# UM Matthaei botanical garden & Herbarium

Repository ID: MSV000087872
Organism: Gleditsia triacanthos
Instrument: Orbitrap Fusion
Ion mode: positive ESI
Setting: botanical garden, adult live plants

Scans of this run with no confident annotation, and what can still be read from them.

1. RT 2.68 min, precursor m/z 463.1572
463.1573 (100)[precursor] 205.0470 (18)[C9H10NaO4+] 266.0757 (11)[C11H15NaO6+•] 336.8361 (5) 336.8770 (3) 399.3836 (2) 310.1972 (2) 179.2003 (2) 383.2222 (2)
[M+Na]+ of C21H28O10; best candidate, uncertain: COc1cc(C(O)C(CO)Oc2c(OC)cc(C(O)C(O)CO)cc2OC)ccc1O. A better scan would help confirm this. Confidence 0.55.
Chance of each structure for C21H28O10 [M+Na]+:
COc1cc(C(O)C(CO)Oc2c(OC)cc(C(O)C(O)CO)cc2OC)ccc1O (0.55)
none of these (0.45)

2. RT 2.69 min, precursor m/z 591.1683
591.1683 (100)[precursor] 429.1155 (65)[C20H22NaO9+] 321.0577 (17)[C13H14NaO8+] 249.0527 (10)[C14H10NaO3+] 267.0623 (8)[C14H12NaO4+] 185.0419 (4)[C6H10NaO5+] 139.0388 (3)[C7H7O3+]
[M+Na]+ of C26H32O14; a weak lead is O=C(OCc1ccccc1)c1c(OC2OC(CO)C(O)C(O)C2O)cccc1OC1OC(CO)C(O)C(O)C1O or something close to it. Confidence 0.51.
Chance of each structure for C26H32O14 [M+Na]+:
O=C(OCc1ccccc1)c1c(OC2OC(CO)C(O)C(O)C2O)cccc1OC1OC(CO)C(O)C(O)C1O (0.14)
O=C(OCc1ccccc1)c1cccc(OC2OC(CO)C(O)C(O)C2O)c1OC1OC(CO)C(O)C(O)C1O (0.11)
none of these (0.75)

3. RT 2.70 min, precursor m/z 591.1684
591.1678 (100)[precursor] 429.1157 (71)[C20H22NaO9+] 321.0587 (13)[C13H14NaO8+] 249.0516 (11)[C14H10NaO3+] 267.0625 (10)[C14H12NaO4+] 185.0416 (8)[C6H10NaO5+] 336.8248 (5) 336.8634 (4)
[M+Na]+ of C26H32O14; a weak lead is O=C(OCc1ccccc1)c1c(OC2OC(CO)C(O)C(O)C2O)cccc1OC1OC(CO)C(O)C(O)C1O or something close to it. Likely class: Organooxygen compounds. Confidence 0.51.
Chance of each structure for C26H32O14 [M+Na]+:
O=C(OCc1ccccc1)c1c(OC2OC(CO)C(O)C(O)C2O)cccc1OC1OC(CO)C(O)C(O)C1O (0.14)
O=C(OCc1ccccc1)c1cccc(OC2OC(CO)C(O)C(O)C2O)c1OC1OC(CO)C(O)C(O)C1O (0.11)
none of these (0.75)
